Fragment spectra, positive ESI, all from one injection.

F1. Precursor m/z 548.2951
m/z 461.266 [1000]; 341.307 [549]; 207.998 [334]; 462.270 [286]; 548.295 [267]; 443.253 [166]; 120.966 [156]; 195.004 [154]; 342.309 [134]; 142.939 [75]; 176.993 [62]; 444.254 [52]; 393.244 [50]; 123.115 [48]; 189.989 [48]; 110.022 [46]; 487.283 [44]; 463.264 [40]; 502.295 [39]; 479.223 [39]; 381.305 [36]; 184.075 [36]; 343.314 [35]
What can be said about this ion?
Tentatively the lipid LPS 18:0 (C24H48NO9P, [M+Na]+). Confidence 0.60. Observed at 7.3 min.

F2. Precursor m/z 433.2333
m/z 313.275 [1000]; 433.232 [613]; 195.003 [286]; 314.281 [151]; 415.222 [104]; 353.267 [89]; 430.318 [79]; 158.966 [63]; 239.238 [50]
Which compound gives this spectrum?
Mass differences fit H2O to 415.222. The ion is C19H39NaO7P+. Observed at 7.4 min.

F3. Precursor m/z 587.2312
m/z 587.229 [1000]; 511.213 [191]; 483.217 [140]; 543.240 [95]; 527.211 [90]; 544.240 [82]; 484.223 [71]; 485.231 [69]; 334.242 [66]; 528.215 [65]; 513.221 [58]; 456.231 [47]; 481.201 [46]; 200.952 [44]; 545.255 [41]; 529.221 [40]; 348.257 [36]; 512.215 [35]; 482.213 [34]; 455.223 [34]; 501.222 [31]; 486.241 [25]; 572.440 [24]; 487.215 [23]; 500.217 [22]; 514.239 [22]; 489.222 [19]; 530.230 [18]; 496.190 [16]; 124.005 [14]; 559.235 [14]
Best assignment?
Mass differences fit CO2 to 543.240, C2H4O2 to 527.211. Observed at 7.6 min.

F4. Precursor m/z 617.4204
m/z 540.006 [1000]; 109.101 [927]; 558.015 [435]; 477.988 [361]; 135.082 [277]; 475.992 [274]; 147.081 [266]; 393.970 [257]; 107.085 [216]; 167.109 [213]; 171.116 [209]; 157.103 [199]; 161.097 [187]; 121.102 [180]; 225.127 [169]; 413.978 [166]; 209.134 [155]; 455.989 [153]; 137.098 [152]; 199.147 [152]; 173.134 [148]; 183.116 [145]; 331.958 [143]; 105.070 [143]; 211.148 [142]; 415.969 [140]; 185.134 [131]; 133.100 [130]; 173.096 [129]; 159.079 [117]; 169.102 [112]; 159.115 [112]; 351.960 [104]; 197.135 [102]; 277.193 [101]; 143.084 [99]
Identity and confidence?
Best ion formula, uncertain: C40H57O5+. Another ion of the same compound would help confirm this. Observed at 7.7 min.

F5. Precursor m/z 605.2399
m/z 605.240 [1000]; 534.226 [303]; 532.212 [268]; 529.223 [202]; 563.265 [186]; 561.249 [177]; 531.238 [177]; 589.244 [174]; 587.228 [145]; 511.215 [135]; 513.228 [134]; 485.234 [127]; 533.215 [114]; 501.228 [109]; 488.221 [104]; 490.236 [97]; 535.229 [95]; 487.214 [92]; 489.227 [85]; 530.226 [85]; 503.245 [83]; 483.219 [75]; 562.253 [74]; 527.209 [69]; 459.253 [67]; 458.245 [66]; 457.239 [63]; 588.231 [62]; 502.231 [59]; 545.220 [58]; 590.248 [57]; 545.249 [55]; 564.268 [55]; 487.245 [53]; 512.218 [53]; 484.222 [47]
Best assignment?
Mass differences fit H2O to 587.228, CO2 to 561.249, C2H2O3 to 531.238. C35H33N4O6+; most likely C35H32N4O6 as [M+H]+. No structure assigned. Confidence 0.75. Observed at 7.9 min.
Structure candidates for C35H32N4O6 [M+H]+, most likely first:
  C=Cc1c(C)c2cc3nc(c4c5[nH]c(cc6nc(cc1[nH]2)C(C)=C6CC)c(C)c5C(=O)C4(O)C(=O)OC)C(C=CC(=O)O)=C3C (0.16)
  C=CC1=C(C)C2=CC3=NC(=CC4=NC(=CC5=NC(=CC1=N2)C(C)=C5CCC(=O)O)C(CCC(=O)O)=C4C)C(C)=C3C=CC(=O)O (in silico) (0.08)
  something else (0.76)

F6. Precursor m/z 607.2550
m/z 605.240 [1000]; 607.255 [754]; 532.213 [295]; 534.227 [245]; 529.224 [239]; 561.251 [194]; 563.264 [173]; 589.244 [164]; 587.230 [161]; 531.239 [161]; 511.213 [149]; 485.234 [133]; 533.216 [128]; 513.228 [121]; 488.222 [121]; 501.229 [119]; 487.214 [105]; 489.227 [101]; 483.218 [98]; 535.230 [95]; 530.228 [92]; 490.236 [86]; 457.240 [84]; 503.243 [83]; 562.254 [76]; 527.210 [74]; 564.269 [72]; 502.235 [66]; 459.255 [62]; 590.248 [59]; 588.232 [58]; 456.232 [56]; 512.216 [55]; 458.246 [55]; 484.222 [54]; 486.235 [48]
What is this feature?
Mass differences fit H2O to 589.244, CO2 to 563.264, CH2O2 to 561.251. C35H35N4O6+; most likely C35H34N4O6 as [M+H]+. No structure assigned. Class: Tetrapyrroles and derivatives. Confidence 0.98. Observed at 7.9 min.
Structure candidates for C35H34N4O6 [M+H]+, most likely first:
  C=Cc1c(C)c2cc3nc(cc4[nH]c(cc5nc(cc1[nH]2)C(C)=C5CCC(=O)O)c(C)c4C=CC(=O)O)C(CCC(=O)O)=C3C (0.29)
  C=CC1=C(C)C2=NC1=CC1=NC(=CC3=NC(=C(CC(=O)OC)C4=NC(=C2)C(C)=C4CCC(=O)O)C(C(=O)O)=C3C)C(CC)=C1C (in silico) (0.05)
  something else (0.66)

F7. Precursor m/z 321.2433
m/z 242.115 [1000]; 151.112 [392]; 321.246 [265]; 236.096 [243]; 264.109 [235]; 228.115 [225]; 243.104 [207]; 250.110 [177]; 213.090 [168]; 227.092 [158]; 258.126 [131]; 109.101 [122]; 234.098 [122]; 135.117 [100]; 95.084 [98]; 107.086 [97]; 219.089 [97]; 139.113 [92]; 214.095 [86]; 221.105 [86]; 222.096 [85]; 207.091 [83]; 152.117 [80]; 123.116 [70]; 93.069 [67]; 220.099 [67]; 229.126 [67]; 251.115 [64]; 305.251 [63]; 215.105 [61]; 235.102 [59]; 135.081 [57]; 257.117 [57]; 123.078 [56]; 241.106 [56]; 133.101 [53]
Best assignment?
Best ion formula, uncertain: C20H33O3+. Some main peaks are unassigned, so the spectrum may be mixed. Observed at 8.2 min.

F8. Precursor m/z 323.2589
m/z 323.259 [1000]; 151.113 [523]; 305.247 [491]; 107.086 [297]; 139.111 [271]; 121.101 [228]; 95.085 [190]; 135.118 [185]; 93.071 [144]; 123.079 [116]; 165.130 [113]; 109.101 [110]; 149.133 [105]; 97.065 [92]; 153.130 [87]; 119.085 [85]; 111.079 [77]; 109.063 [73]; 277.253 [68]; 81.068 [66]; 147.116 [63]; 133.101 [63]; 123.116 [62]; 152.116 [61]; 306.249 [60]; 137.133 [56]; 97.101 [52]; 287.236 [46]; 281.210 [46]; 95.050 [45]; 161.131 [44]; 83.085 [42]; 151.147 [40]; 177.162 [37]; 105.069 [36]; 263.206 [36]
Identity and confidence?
Mass differences fit H2O to 305.247, CH2O2 to 277.253. C20H35O3+; most likely C20H34O3 as [M+H]+. No structure assigned. Confidence 0.98. Observed at 8.2 min.
Structure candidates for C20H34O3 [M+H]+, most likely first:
  CCCc1oc(CCCCCCCCCCC(=O)O)c(C)c1C (0.47)
  CC1=C(CCC(C)CCCC(C)CC(=O)O)C(C)(C)CCC1=O (0.04)
  something else (0.49)

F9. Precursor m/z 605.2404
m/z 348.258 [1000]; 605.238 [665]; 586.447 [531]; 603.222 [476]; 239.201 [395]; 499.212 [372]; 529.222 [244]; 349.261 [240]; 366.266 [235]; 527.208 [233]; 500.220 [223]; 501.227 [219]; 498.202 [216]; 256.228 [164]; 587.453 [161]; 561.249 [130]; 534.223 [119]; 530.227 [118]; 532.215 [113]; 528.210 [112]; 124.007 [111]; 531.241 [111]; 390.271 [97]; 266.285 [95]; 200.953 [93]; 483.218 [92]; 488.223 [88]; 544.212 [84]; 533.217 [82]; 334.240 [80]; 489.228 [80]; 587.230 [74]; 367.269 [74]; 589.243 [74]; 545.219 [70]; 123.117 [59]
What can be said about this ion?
Mass differences fit CO2 to 561.249, C2H2O3 to 531.241. C35H33N4O6+; most likely C35H32N4O6 as [M+H]+. No structure assigned. Observed at 8.3 min.

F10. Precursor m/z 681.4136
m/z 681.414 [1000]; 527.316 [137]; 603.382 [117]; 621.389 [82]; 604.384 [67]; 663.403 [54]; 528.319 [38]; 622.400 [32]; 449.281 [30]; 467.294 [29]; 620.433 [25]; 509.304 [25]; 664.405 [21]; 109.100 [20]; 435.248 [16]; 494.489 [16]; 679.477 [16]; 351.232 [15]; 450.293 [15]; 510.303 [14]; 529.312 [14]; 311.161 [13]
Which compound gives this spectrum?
Mass differences fit H2O to 663.403, C2H4O2 to 621.389. [M+Na]+ of C42H58O6, probably Fucoxanthin, CC(=O)OC1CC(C)(C)C(=C=CC(C)=CC=CC(C)=CC=CC=C(C)C=CC=C(C)C(=O)CC23OC2(C)CC(O)CC3(C)C)C(C)(O)C1. Class: Prenol lipids. Confidence 0.79. Observed at 8.5 min.
Structure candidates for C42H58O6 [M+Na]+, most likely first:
  Fucoxanthin, CC(=O)OC1CC(C)(C)C(=C=CC(C)=CC=CC(C)=CC=CC=C(C)C=CC=C(C)C(=O)CC23OC2(C)CC(O)CC3(C)C)C(C)(O)C1 (0.79)
  CC(=O)OC1CC(C)(C)C2(C=CC(C)=CC=CC(C)=CC=CC=C(C)C=CC=C(C)C(=O)CC34OC3(C)CC(O)CC4(C)C)OC2(C)C1 (0.03)
  something else (0.18)

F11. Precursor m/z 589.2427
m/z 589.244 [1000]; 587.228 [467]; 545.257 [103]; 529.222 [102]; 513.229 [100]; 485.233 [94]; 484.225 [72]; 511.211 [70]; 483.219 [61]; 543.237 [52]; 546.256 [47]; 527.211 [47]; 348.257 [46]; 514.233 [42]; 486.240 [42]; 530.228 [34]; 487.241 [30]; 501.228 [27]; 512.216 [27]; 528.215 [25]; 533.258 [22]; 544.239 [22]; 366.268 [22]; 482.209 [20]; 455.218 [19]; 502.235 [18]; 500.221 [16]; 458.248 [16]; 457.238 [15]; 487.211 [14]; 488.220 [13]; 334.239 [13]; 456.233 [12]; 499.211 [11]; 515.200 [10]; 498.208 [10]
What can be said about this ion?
Mass differences fit CH2O2 to 543.237, C2H4O2 to 529.222. Best ion formula, uncertain: C35H33N4O5+. Confidence 0.58. Observed at 8.7 min.
Structure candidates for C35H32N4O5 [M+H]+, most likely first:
  C=Cc1c(C)c2cc3nc(c4c5[nH]c(cc6nc(cc1[nH]2)C(C)=C6CC)c(C)c5C(=O)C4C(=O)OC)C(C=CC(=O)O)=C3C (0.47)
  something else (0.53)

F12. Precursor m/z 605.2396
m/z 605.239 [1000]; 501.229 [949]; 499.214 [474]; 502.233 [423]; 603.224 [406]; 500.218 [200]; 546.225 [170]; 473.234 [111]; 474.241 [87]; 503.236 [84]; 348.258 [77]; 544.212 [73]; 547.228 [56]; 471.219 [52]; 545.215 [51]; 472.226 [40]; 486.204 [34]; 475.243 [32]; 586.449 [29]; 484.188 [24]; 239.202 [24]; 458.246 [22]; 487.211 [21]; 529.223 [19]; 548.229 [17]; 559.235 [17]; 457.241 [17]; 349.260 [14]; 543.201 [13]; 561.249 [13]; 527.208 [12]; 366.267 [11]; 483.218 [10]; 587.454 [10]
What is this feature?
Best ion formula, uncertain: C35H33N4O6+. Confidence 0.54. Observed at 8.8 min.
Structure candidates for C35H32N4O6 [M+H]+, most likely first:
  C=Cc1c(C)c2cc3nc(c4c5[nH]c(cc6nc(cc1[nH]2)C(C)=C6CC)c(C)c5C(=O)C4(O)C(=O)OC)C(C=CC(=O)O)=C3C (0.42)
  something else (0.58)

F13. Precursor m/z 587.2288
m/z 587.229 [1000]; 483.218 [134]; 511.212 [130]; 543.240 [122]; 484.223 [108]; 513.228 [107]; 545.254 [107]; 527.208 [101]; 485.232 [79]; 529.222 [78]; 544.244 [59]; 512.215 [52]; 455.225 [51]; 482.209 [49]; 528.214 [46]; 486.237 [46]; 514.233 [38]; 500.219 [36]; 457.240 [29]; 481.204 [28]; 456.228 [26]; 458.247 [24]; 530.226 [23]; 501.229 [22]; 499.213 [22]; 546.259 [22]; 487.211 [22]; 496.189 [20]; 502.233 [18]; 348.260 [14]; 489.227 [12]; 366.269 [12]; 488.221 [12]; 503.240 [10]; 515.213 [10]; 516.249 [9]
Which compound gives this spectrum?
Mass differences fit CO2 to 543.240, C2H4O2 to 527.208, C2H2O3 to 513.228, C3H2O3 to 501.229. Observed at 8.9 min.

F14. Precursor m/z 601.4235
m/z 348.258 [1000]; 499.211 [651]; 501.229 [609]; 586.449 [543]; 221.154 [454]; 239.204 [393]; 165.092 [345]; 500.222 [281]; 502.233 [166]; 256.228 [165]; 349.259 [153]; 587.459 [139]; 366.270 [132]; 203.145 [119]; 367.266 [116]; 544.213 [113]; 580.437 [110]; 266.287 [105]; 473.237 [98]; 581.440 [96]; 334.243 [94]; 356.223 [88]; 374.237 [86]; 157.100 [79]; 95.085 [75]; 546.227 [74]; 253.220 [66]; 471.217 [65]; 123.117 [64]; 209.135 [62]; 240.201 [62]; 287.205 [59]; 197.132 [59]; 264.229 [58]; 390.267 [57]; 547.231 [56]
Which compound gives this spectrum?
Best ion formula, uncertain: C40H57O4+. This scan alone may not settle the call. Some main peaks are unassigned, so the spectrum may be mixed. Observed at 9.0 min.

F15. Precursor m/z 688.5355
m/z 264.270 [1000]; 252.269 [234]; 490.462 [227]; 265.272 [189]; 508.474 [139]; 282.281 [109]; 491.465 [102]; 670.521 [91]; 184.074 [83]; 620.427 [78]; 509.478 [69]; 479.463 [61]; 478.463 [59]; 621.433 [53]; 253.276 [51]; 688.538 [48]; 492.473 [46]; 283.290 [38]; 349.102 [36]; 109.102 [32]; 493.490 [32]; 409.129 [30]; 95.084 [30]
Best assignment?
Tentatively the lipid HexCer 32:1;O3 (C38H73NO9, [M+H]+). Confidence 0.67. Observed at 9.2 min.

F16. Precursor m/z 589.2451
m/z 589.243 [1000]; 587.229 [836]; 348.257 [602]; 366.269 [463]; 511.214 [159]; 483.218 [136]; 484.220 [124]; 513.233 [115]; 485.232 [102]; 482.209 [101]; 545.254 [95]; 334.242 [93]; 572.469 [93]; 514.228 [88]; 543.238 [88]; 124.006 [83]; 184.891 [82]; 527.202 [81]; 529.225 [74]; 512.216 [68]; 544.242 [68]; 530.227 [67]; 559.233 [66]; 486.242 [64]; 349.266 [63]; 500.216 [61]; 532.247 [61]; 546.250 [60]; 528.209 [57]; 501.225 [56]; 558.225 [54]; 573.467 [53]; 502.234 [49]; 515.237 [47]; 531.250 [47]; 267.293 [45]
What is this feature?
Mass differences fit CO2 to 545.254, CH2O2 to 543.238. Observed at 9.4 min.

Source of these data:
Species: Kyphosus vaigiensis
MS platform: maXis
Study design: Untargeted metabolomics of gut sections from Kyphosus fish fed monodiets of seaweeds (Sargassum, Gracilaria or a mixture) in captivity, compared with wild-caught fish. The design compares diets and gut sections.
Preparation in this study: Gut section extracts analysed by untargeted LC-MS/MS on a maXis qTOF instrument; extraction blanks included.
Treatment: Sargassum diet
Material: gut (foregut or midgut)
Setting: farmed
Dataset: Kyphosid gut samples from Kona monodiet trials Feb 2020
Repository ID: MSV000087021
